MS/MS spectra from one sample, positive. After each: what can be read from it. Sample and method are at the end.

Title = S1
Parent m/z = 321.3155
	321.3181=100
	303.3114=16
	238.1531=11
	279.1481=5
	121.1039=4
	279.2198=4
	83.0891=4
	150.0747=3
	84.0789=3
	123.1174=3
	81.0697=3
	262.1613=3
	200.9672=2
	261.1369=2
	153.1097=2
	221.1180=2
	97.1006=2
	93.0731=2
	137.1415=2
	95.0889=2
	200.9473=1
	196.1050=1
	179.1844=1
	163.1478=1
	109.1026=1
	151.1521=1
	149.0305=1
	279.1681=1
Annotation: Fragments with one fitting formula: 163.1478 C12H19+, 123.1174 C9H15+, 97.1006 C7H13+, 81.0697 C6H9+. Eluted at 4.5 min.

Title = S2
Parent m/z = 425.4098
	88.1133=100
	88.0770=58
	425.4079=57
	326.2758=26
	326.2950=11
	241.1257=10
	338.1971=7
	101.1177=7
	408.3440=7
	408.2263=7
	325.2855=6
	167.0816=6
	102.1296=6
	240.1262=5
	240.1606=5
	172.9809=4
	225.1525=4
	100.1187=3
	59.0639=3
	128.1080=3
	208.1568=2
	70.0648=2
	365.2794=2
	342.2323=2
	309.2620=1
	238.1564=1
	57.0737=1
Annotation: Fragments with one fitting formula: 88.1133 C5H14N+, 88.0770 C4H10NO+. Candidate ion formulas, none certain: C26H53N2O2+ (score 0.39, explains 50%). Eluted at 4.5 min.

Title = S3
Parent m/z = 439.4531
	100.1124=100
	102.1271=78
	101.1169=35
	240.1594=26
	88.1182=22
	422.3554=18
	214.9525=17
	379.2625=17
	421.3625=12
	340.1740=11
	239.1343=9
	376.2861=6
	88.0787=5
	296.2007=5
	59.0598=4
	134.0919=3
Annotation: Fragments with one fitting formula: 102.1271 C6H16N+, 100.1124 C6H14N+. Eluted at 4.5 min.

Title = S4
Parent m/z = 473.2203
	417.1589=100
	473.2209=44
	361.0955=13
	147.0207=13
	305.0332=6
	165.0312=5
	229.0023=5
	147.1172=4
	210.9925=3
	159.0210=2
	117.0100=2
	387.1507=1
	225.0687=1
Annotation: Losses from the precursor: C4H8 to 417.1589. Candidate ion formulas, none certain: C23H39O6P2+ (score 0.21, explains 100%). Eluted at 4.5 min.

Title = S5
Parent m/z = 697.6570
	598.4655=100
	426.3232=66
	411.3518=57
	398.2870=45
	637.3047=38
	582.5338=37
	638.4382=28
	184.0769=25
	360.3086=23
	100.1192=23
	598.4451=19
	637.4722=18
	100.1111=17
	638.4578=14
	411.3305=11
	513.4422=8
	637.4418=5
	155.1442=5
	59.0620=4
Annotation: Ion formula probably C44H86N2NaO2+. A better scan would help confirm this. Eluted at 4.5 min.

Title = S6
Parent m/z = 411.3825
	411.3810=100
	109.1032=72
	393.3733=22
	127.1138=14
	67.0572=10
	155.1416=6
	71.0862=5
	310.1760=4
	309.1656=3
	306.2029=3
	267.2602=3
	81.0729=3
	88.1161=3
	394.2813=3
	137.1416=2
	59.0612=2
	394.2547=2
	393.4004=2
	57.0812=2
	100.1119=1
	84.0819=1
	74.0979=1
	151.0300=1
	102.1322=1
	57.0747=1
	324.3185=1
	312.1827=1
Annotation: Ion formula probably C26H51O3+. A better scan would help confirm this. Eluted at 4.5 min.

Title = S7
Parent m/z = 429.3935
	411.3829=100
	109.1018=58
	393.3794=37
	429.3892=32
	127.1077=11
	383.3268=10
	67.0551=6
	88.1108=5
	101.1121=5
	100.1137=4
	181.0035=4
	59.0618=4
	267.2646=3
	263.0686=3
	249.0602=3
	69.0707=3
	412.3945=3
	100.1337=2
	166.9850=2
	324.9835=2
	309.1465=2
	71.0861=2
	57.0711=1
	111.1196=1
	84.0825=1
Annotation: Ion formula probably C26H53O4+. Another ion of the same compound would help confirm this. Eluted at 4.5 min.
Peaks:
- 411.3829 C26H51O3+ (loss of H2O)
- 109.1018 C8H13+
- 67.0551 C5H7+

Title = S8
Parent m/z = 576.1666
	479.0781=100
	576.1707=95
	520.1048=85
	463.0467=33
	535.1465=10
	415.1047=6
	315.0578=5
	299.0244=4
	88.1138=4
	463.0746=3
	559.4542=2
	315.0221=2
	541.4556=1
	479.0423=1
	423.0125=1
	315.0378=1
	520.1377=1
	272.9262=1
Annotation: Losses from the precursor: C4H8 to 520.1048. Candidate ion formulas, none certain: C25H31NNaO13+ (score 0.22, explains 81%). Eluted at 4.6 min.

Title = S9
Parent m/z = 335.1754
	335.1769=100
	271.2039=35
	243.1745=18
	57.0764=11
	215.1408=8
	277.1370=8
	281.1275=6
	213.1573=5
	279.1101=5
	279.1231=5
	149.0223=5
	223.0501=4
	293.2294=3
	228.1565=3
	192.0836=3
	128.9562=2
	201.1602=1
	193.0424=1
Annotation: Ion formula probably C19H28O3P+. May be an in-source fragment. Eluted at 4.6 min.

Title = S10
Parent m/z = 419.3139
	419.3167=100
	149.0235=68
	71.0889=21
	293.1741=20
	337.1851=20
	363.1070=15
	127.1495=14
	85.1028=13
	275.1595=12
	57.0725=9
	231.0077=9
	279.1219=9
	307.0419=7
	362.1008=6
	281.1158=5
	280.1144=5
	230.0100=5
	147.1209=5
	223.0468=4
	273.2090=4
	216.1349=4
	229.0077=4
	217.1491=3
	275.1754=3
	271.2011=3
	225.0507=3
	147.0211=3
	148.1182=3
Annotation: Ion formula C26H43O4+; adduct and structure open. A better scan would help confirm this. Eluted at 4.6 min.

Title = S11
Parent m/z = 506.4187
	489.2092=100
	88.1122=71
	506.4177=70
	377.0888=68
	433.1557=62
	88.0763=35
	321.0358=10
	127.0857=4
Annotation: Fragments with one fitting formula: 88.1122 C5H14N+, 88.0763 C4H10NO+. Eluted at 4.6 min.

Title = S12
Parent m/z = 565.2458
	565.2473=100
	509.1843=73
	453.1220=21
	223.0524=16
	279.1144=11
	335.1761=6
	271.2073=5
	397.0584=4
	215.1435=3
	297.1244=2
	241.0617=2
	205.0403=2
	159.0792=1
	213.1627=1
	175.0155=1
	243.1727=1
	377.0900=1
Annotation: Ion formula probably C29H43O7P2+. Eluted at 4.7 min.
Peaks:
- 565.2473 C29H43O7P2+ precursor
- 509.1843 C25H35O7P2+ (loss of C4H8)
- 453.1220 C21H27O7P2+
- 397.0584 C17H19O7P2+
- 271.2073 C19H27O+
- 223.0524 C11H12O3P+

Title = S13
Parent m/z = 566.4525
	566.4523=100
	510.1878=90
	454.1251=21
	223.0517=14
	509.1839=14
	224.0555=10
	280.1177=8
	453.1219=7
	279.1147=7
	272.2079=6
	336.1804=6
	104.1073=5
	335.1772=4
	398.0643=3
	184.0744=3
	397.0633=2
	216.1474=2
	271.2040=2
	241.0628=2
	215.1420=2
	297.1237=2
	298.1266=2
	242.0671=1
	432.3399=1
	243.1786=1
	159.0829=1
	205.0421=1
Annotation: Ion formula probably C30H65NO6P+. Eluted at 4.7 min.

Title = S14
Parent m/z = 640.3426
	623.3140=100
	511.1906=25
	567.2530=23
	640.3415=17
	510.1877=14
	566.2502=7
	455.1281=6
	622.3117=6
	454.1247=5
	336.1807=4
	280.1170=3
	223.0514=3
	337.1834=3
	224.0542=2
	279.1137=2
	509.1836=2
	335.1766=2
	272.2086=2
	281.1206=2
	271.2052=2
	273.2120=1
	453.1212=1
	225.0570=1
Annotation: Unknown. Eluted at 4.7 min.

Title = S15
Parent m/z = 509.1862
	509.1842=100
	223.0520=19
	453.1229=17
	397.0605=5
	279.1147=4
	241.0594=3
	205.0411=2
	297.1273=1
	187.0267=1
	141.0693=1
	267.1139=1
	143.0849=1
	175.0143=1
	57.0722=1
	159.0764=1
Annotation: Likely metal adduct ion. Eluted at 4.7 min.

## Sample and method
Organism: Homo sapiens
Clinical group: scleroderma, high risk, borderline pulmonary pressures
Material: plasma
Method: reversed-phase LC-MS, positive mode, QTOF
Treatment: peak exercise
Dataset: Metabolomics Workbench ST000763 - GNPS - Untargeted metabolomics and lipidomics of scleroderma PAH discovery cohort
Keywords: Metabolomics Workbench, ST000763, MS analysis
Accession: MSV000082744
